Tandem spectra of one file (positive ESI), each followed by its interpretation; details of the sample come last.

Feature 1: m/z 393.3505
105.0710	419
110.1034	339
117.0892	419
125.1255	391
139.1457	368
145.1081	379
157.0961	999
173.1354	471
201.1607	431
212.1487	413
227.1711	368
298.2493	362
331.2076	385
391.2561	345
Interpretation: Best ion formula, uncertain: C29H45+. This scan alone may not settle the call. Much of the strong signal is not assigned to this ion. It comes off at 479 s.

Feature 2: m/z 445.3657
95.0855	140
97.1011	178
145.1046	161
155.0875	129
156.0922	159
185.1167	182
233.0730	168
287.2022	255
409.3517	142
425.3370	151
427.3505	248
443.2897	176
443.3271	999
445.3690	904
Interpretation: Best ion formula, uncertain: C29H49O3+. This scan alone may not settle the call. Much of the strong signal is not assigned to this ion. It comes off at 480 s.

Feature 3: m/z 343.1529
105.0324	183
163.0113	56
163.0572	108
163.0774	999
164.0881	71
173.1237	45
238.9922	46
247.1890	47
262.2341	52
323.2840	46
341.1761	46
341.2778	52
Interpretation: Likely Di(propylene glycol) dibenzoate, CC(COCC(C)OC(=O)c1ccccc1)OC(=O)c1ccccc1 (C20H22O5, [M+H]+). Much of the strong signal is not assigned to this ion. It comes off at 484 s.

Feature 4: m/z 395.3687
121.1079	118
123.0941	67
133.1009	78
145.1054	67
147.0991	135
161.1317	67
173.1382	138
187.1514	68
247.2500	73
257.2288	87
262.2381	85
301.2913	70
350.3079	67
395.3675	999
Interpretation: Best ion formula, uncertain: C29H47+. This scan alone may not settle the call. It comes off at 476 s.

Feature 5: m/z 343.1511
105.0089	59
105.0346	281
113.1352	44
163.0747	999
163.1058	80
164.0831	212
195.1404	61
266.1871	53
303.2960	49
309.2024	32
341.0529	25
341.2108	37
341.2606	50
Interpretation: [M+H]+ of C20H22O5; best candidate, uncertain: Di(propylene glycol) dibenzoate, CC(COCC(C)OC(=O)c1ccccc1)OC(=O)c1ccccc1. This scan alone may not settle the call. Confidence 0.52. It comes off at 486 s.
Chance of each structure for C20H22O5 [M+H]+: Di(propylene glycol) dibenzoate, CC(COCC(C)OC(=O)c1ccccc1)OC(=O)c1ccccc1: 0.52 | 3-(3-benzoyloxypropoxy)propyl benzoate, O=C(OCCCOCCCOC(=O)c1ccccc1)c1ccccc1: 0.09 | 2-(2-benzoyloxypropoxy)propyl benzoate, CC(COC(=O)c1ccccc1)OCC(C)OC(=O)c1ccccc1: 0.09 | 3-(2-benzoyloxypropoxy)propyl benzoate, CC(COCCCOC(=O)c1ccccc1)OC(=O)c1ccccc1: 0.03 | other: 0.27
Peak formulas, by exact mass: m/z 163.0747 C10H11O2+ | m/z 105.0346 C7H5O+

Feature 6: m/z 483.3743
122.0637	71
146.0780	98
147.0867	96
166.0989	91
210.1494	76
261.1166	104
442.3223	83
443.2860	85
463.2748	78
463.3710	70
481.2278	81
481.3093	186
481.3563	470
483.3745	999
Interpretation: Neutral losses: HF to 463.3710. No confident formula. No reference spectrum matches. It comes off at 470 s.

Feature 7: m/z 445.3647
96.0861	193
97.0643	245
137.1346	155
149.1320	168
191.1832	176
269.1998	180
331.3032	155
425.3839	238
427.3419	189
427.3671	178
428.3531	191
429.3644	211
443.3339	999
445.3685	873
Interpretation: Best ion formula, uncertain: C29H49O3+. This scan alone may not settle the call. Much of the strong signal is not assigned to this ion. It comes off at 477 s.

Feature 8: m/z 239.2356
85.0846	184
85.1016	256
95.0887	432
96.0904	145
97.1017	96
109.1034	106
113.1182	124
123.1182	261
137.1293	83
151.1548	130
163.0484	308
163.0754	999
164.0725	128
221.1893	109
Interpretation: Composition C16H31O+; not identified further. This scan alone may not settle the call. Much of the strong signal is not assigned to this ion. It comes off at 459 s.

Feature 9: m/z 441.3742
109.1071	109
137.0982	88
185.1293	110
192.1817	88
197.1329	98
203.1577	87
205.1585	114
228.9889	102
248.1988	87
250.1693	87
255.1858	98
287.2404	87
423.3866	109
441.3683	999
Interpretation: Best ion formula, uncertain: C30H49O2+. This scan alone may not settle the call. It comes off at 491 s.

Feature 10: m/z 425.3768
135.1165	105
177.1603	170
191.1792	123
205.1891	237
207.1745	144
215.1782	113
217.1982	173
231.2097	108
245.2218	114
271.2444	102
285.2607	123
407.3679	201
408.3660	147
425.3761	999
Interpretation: Composition C30H49O+; not identified further. It comes off at 492 s.

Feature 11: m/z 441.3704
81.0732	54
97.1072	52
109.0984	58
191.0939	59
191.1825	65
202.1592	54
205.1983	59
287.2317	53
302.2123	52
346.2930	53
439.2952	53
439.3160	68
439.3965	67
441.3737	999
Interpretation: Best ion formula, uncertain: C30H49O2+. This scan alone may not settle the call. It comes off at 493 s.

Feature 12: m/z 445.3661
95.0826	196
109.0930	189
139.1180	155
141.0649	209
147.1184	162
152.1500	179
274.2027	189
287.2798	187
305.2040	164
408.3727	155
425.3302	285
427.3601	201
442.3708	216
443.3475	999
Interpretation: Best ion formula, uncertain: C29H49O3+. Much of the strong signal is not assigned to this ion. It comes off at 486 s.

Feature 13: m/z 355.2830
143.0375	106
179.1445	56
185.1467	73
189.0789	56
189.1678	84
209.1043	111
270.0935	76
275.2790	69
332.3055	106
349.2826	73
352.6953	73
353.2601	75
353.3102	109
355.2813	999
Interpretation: Best ion formula, uncertain: C21H39O4+. This scan alone may not settle the call. It comes off at 453 s.

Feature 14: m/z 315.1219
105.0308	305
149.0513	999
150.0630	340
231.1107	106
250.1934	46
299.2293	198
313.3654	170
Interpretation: Best ion formula, uncertain: C18H19O5+. This scan alone may not settle the call. Much of the strong signal is not assigned to this ion. It comes off at 493 s.

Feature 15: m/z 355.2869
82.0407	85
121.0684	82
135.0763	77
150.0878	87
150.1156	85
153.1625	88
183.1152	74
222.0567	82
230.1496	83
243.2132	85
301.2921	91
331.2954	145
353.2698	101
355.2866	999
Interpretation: Best ion formula, uncertain: C21H39O4+. This scan alone may not settle the call. It comes off at 457 s.

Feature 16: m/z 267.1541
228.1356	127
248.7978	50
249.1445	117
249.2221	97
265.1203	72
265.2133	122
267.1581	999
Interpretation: Composition C13H24NaO4+; not identified further. This scan alone may not settle the call. It comes off at 473 s.

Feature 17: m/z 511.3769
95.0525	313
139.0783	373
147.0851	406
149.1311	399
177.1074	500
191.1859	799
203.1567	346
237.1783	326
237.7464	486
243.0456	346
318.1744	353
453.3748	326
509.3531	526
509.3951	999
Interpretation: Best ion formula, uncertain: C33H51O4+. This scan alone may not settle the call. Much of the strong signal is not assigned to this ion. It comes off at 485 s.

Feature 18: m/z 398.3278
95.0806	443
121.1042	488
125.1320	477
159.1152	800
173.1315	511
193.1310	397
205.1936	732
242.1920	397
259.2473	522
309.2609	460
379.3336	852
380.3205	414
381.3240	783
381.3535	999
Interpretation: Best ion formula, uncertain: C23H44NO4+. This scan alone may not settle the call. Much of the strong signal is not assigned to this ion. It comes off at 458 s.

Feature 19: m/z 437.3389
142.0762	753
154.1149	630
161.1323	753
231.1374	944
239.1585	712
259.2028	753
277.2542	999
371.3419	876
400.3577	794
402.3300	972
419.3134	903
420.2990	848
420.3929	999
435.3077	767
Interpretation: Best ion formula, uncertain: C30H45O2+. This ion alone may not settle the call. It comes off at 487 s.

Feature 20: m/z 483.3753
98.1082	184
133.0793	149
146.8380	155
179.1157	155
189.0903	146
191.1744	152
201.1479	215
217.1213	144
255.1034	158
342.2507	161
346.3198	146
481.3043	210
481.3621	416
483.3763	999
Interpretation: Best ion formula, uncertain: C30H52NaO3+. This ion alone may not settle the call. It comes off at 473 s.

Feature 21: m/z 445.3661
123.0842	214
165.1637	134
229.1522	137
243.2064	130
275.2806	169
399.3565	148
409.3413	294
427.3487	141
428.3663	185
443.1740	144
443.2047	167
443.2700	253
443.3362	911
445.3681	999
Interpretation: Best ion formula, uncertain: C29H49O3+. This scan alone may not settle the call. It comes off at 469 s.

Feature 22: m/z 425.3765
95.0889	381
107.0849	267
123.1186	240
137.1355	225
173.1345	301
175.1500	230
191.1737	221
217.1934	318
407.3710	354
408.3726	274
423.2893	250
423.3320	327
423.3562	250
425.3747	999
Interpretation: Best ion formula, uncertain: C30H49O+. It comes off at 477 s.

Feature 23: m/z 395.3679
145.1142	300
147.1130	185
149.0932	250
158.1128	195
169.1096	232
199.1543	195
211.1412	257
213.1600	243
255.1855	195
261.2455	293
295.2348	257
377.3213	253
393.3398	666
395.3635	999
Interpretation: Best ion formula, uncertain: C29H47+. This scan alone may not settle the call. Much of the strong signal is not assigned to this ion. It comes off at 477 s.

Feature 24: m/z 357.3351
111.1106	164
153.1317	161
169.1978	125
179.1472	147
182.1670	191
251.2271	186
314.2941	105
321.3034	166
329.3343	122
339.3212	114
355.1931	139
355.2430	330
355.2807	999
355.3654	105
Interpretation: Best ion formula, uncertain: C22H45O3+. This scan alone may not settle the call. Much of the strong signal is not assigned to this ion. It comes off at 461 s.

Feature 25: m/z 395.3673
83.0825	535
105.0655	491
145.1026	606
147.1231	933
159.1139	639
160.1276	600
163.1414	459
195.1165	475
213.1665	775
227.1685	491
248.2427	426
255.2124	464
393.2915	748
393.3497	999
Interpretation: Best ion formula, uncertain: C29H47+. The call may need more than this one scan. It comes off at 487 s.

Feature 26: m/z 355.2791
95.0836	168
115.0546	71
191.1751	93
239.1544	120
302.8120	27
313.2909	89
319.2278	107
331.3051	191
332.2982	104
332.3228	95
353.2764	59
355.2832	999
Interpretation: Best ion formula, uncertain: C21H39O4+. This scan alone may not settle the call. It comes off at 478 s.

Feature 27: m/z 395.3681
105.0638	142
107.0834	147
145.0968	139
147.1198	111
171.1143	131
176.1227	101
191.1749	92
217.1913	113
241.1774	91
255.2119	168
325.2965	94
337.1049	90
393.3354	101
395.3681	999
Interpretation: Best ion formula, uncertain: C29H47+. This scan alone may not settle the call. It comes off at 474 s.

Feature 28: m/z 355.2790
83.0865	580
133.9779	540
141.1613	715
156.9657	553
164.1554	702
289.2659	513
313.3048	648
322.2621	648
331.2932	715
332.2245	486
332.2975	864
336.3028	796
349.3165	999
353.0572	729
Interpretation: Best ion formula, uncertain: C21H39O4+. This scan alone may not settle the call. It comes off at 475 s.

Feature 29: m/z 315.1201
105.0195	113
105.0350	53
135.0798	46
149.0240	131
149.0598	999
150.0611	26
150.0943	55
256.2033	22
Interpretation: Likely Diethylene glycol dibenzoate, O=C(OCCOCCOC(=O)c1ccccc1)c1ccccc1 (C18H18O5, [M+H]+). This scan alone may not settle the call. Confidence 0.81. It comes off at 463 s.
Chance of each structure for C18H18O5 [M+H]+: Diethylene glycol dibenzoate, O=C(OCCOCCOC(=O)c1ccccc1)c1ccccc1: 0.81 | other: 0.19
Peak formulas, by exact mass: m/z 149.0598 C9H9O2+ (*CCOC(=O)c1ccccc1) | m/z 149.0240 C8H5O3+ | m/z 135.0798 C9H11O+ | m/z 105.0350 C7H5O+ benzoyl | m/z 105.0195 C3H5O4+

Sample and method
Sample origin: Homo sapiens
MS platform: maXis
Preparation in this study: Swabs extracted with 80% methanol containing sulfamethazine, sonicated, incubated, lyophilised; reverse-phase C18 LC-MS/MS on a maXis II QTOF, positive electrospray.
This injection: material: skin swab; clinical group: deceased; method: reverse phase C18, positive ESI, maXis II; treatment: decomposition of donor body outdoors; extract: 80% methanol
Project: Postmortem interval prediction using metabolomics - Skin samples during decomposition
